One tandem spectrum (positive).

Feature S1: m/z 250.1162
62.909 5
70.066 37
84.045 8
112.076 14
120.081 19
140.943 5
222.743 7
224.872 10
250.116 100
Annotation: C10H17N3NaO3+; most likely C10H17N3O3 as [M+Na]+. No structure assigned. This ion alone may not settle the call. (p = 0.84). RT = 55 s

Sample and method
Sample origin: Escherichia coli
MS platform: Q Exactive HF
Preparation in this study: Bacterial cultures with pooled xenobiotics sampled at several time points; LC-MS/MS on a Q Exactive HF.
Run details: method: Q Exactive HF; time: time point 9
Project: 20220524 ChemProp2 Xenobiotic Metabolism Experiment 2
